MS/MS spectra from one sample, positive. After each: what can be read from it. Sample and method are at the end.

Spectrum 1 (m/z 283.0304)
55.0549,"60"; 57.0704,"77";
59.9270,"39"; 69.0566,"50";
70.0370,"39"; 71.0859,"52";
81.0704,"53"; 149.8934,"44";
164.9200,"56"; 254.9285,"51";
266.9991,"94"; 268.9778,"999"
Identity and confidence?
Likely inorganic or metal-containing ion. This scan alone may not settle the call. Retention 718 s.

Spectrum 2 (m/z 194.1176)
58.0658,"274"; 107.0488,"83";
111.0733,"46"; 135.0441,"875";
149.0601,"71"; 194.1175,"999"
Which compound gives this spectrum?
Mass differences fit C3H9N to 135.0441. Likely formula C11H16NO2 ([M]+, ion C11H16NO2+). Retention 797 s.
Possible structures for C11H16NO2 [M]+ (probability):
(4-carboxyphenyl)methyl-trimethylazanium, C[N+](C)(C)Cc1ccc(C(=O)O)cc1: 0.57
(3-carboxyphenyl)methyl-trimethylazanium, C[N+](C)(C)Cc1cccc(C(=O)O)c1: 0.06
not listed: 0.37

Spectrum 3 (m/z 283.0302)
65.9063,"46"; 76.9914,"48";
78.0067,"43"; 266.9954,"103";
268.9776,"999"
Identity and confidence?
Likely inorganic or metal-containing ion. Retention 850 s.

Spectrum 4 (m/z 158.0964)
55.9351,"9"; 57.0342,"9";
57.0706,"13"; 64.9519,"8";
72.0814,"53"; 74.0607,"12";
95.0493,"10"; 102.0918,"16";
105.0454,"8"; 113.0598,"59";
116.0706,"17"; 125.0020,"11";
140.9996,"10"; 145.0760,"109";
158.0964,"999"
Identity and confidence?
Tentative composition C11H12N+. May be an in-source fragment. Retention 895 s.

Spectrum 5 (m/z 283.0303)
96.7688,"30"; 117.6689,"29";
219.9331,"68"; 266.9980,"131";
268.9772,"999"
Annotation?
Likely inorganic or metal-containing ion. This scan alone may not settle the call. Retention 938 s.

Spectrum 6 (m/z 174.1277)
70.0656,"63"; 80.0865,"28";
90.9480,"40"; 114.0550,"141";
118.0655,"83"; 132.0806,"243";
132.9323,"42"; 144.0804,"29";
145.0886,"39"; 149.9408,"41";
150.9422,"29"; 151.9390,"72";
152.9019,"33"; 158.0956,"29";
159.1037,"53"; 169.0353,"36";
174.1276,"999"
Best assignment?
Mass differences fit C3H6 to 132.0806, C4H8 to 118.0655. Likely formula C12H15N ([M+H]+, ion C12H16N+). This scan alone may not settle the call. Retention 945 s.
Possible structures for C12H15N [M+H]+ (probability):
2,2,4-Trimethyl-1,2-dihydroquinoline, CC1=CC(C)(C)Nc2ccccc21: 0.15
6,6-dimethyl-7-methylidene-5,8-dihydroquinoline, C=C1Cc2ncccc2CC1(C)C: 0.03
not listed: 0.82

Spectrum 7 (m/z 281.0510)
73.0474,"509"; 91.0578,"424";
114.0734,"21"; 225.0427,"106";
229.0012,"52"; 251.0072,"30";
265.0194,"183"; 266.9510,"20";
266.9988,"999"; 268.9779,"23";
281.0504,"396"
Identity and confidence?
Likely siloxane background ion. Retention 988 s.

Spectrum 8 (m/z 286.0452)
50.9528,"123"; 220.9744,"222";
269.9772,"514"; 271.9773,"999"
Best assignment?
Likely inorganic or metal-containing ion. Retention 988 s.

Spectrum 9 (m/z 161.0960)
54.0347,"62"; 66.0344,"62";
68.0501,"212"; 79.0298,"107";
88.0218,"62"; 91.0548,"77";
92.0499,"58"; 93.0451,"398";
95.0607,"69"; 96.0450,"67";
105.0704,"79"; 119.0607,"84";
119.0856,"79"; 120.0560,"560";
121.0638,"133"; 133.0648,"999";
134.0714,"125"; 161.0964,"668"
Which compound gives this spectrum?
Mass differences fit C2H4 to 133.0648. Tentative composition C11H13O+. Retention 989 s.

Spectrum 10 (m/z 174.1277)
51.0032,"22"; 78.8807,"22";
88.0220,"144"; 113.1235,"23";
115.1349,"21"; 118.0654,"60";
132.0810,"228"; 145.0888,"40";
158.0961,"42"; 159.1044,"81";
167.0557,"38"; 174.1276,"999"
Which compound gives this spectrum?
Mass differences fit C3H6 to 132.0810, C4H8 to 118.0654. [M+H]+ of C12H15N, probably 2,2,4-Trimethyl-1,2-dihydroquinoline, CC1=CC(C)(C)Nc2ccccc21. Retention 1025 s.
Possible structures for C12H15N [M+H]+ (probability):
2,2,4-Trimethyl-1,2-dihydroquinoline, CC1=CC(C)(C)Nc2ccccc21: 0.83
not listed: 0.17

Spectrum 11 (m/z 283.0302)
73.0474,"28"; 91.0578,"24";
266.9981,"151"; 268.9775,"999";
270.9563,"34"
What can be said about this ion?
Likely inorganic or metal-containing ion. Retention 1026 s.

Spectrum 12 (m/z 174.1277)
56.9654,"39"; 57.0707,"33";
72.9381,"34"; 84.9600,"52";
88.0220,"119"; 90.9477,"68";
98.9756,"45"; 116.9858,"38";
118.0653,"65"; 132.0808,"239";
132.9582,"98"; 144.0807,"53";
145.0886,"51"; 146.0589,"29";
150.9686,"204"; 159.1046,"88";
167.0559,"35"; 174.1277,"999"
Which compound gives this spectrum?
Mass differences fit C3H6 to 132.0808, C4H8 to 118.0653. Likely formula C12H15N ([M+H]+, ion C12H16N+). Retention 1077 s.

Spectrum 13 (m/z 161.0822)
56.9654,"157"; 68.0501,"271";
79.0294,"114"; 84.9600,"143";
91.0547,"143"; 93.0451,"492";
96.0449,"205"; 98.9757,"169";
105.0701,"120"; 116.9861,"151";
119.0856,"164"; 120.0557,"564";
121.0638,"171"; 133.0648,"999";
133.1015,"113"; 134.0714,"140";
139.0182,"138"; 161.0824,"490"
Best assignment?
Mass differences fit HCN to 134.0714. Tentative composition C8H9N4+. Retention 1078 s.

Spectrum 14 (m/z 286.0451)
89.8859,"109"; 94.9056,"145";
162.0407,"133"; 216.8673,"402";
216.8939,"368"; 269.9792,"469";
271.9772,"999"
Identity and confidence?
Likely inorganic or metal-containing ion. Retention 1079 s.

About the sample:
Instrument: Q Exactive HF
Study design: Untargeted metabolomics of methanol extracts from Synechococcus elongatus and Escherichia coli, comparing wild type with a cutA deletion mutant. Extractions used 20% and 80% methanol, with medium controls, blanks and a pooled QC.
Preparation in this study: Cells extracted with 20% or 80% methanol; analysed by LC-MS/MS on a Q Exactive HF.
Run type: pooled QC
Project: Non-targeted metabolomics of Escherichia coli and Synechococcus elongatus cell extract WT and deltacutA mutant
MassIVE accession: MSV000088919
